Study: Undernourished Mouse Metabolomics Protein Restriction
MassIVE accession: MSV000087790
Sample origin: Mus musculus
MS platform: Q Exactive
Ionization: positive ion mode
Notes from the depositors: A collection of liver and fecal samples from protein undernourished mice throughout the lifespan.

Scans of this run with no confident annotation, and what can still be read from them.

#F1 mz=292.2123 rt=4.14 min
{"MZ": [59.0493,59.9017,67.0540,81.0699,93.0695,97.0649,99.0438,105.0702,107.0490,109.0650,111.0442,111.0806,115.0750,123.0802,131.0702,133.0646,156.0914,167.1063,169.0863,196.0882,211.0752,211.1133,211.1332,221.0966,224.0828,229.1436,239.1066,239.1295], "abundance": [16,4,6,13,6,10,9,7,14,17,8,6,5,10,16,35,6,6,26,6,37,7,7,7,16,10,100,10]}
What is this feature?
By mass alone: 131.0702 C6H11O3+, 81.0699 C6H9+, 67.0540 C5H7+, 59.0493 C3H7O+.

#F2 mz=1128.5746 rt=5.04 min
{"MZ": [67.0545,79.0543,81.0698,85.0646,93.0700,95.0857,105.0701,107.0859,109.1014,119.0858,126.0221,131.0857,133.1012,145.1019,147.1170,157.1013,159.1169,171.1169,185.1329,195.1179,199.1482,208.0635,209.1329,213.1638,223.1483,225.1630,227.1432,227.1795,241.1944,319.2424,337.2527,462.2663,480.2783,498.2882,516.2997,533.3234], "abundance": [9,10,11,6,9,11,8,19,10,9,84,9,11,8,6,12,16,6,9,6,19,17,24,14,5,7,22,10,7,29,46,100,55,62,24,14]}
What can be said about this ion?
By mass alone: 171.1169 C13H15+, 159.1169 C12H15+, 157.1013 C12H13+, 147.1170 C11H15+, 133.1012 C10H13+, 131.0857 C10H11+, 119.0858 C9H11+, 109.1014 C8H13+, 107.0859 C8H11+, 105.0701 C8H9+, 95.0857 C7H11+, 93.0700 C7H9+, 85.0646 C5H9O+, 81.0698 C6H9+, 79.0543 C6H7+, 67.0545 C5H7+.

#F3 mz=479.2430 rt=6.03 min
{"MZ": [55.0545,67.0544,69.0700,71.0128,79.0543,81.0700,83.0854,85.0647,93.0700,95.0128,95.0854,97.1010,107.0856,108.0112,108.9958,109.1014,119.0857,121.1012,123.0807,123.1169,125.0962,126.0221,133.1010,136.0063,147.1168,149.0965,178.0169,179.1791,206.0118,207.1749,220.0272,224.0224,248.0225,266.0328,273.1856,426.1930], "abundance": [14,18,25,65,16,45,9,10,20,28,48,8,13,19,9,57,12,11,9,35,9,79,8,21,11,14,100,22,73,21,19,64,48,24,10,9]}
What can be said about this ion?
Ranked ion formulas (unconfirmed): C21H39N2O8S+ (score 0.65, explains 100%). Assuming C21H39N2O8S+: peaks explained: 273.1856 C18H25O2+, 266.0328 C8H12NO7S+, 248.0225 C8H10NO6S+, 224.0224 C6H10NO6S+, 220.0272 C7H10NO5S+, 207.1749 C14H23O+, 206.0118 C6H8NO5S+, 179.1791 C13H23+, 178.0169 C5H8NO4S+, 149.0965 C10H13O+, 147.1168 C11H15+, 136.0063 C3H6NO3S+, 133.1010 C10H13+, 126.0221 C2H8NO3S+, 125.0962 C8H13O+, 123.1169 C9H15+, 123.0807 C8H11O+, 121.1012 C9H13+, 119.0857 C9H11+, 109.1014 C8H13+, 108.9958 C2H5O3S+, 108.0112 C2H6NO2S+, 107.0856 C8H11+, 97.1010 C7H13+, 95.0854 C7H11+, 95.0128 C5H3O2+, 93.0700 C7H9+, 85.0647 C5H9O+, 83.0854 C6H11+, 81.0700 C6H9+, 79.0543 C6H7+, 71.0128 C3H3O2+, 69.0700 C5H9+, 67.0544 C5H7+, 55.0545 C4H7+.

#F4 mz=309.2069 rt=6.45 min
{"MZ": [55.0546,57.0340,57.0703,67.0544,69.0701,71.0856,79.0543,81.0338,81.0699,83.0858,91.0543,93.0700,95.0495,95.0857,97.0649,97.1014,99.0806,105.0698,107.0496,107.0858,109.1014,117.0705,119.0861,121.1018,123.0804,125.0963,133.1017,135.0810,135.1173,147.1170,151.1119,203.1281,241.1959,259.2059,277.2163,291.1966], "abundance": [54,19,14,68,34,57,51,16,63,24,34,53,19,38,14,30,59,29,15,44,26,14,22,25,14,35,14,13,22,23,39,17,14,14,100,32], "ion": ["C4H7+","C3H5O+","C4H9+","C5H7+","C5H9+","C5H11+","C6H7+","C5H5O+","C6H9+","C6H11+","C7H7+","C7H9+","C6H7O+","C7H11+","C6H9O+","C7H13+","C6H11O+","C8H9+","C7H7O+","C8H11+","C8H13+","C9H9+ (C9H20O4 lost)","C9H11+ (C9H18O4 lost)","C9H13+ (C9H16O4 lost)","C8H11O+ (C10H18O3 lost)","C8H13O+ (C10H16O3 lost)","C10H13+ (C8H16O4 lost)","C9H11O+ (C9H18O3 lost)","C10H15+ (C8H14O4 lost)","C11H15+ (C7H14O4 lost)","C10H15O+ (C8H14O3 lost)","C10H19O4+ (C8H10 lost)","","","","C18H27O3+ (H2O lost)"]}
Which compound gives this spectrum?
Tentative composition C18H29O4+. This scan alone may not settle the call. Confidence 0.83.

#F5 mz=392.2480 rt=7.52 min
{"MZ": [55.0545,57.0701,67.0544,69.0699,79.0541,81.0699,83.0856,91.0543,93.0700,95.0855,97.0651,97.1012,105.0700,107.0856,109.1014,117.0701,119.0855,121.1012,123.1170,131.0856,133.1010,135.1169,137.1326,145.1015,149.1329,151.1482,159.1166,177.1280,191.1439,205.1974,243.2104,293.2481,301.2376,325.2381,351.1472,357.2631], "abundance": [15,5,82,19,22,100,16,12,28,88,7,6,7,17,29,6,8,18,19,12,6,12,14,7,6,10,9,8,6,5,11,52,16,6,6,33], "ion": ["C4H7+","C4H9+","C5H7+","C5H9+","C6H7+","C6H9+","C6H11+","C7H7+","C7H9+","C7H11+","C6H9O+","C7H13+","C8H9+","C8H11+","C8H13+","C9H9+","C9H11+","C9H13+","C9H15+","C10H11+","C10H13+","C10H15+","C10H17+","C11H13+","C11H17+","C11H19+","C12H15+","C12H17O+","C13H19O+","","C18H27+ (CH11NO5S lost)","C19H33O2+ (H5NO3S lost)","C17H33O4+ (C2H5NOS lost)","C19H33O4+ (H5NOS lost)","",""]}
Identity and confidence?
Likely formula C19H34O5S ([M+NH4]+, ion C19H38NO5S+). Confidence 0.74.

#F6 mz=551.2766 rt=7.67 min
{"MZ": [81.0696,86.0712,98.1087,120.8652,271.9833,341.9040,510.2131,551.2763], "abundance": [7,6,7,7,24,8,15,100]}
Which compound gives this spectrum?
Tentative composition C31H44KO6+. Another ion of the same compound would help confirm this.

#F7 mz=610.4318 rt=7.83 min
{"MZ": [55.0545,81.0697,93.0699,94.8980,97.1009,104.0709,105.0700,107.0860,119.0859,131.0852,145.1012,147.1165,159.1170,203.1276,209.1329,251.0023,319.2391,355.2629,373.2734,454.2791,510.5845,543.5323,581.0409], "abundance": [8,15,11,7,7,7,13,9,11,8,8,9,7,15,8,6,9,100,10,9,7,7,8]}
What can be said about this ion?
By mass alone: 159.1170 C12H15+, 147.1165 C11H15+, 145.1012 C11H13+, 131.0852 C10H11+, 119.0859 C9H11+, 107.0860 C8H11+, 105.0700 C8H9+, 104.0709 C4H10NO2+, 97.1009 C7H13+, 93.0699 C7H9+, 81.0697 C6H9+, 55.0545 C4H7+.

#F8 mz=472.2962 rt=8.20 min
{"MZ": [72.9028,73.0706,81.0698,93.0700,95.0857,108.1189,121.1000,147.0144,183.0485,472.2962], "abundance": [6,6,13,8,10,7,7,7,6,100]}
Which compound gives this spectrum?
Tentative composition C30H38N3O2+.

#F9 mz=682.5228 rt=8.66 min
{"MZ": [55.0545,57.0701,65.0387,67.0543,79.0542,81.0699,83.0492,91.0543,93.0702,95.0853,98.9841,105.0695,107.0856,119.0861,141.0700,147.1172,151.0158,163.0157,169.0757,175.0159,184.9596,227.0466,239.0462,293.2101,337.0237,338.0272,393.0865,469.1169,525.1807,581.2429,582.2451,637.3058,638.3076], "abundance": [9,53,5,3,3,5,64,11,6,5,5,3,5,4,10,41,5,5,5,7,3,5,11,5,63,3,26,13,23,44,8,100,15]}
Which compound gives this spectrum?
By mass alone: 147.1172 C11H15+, 141.0700 C11H9+, 95.0853 C7H11+, 93.0702 C7H9+, 91.0543 C7H7+, 83.0492 C5H7O+, 81.0699 C6H9+, 57.0701 C4H9+, 55.0545 C4H7+.
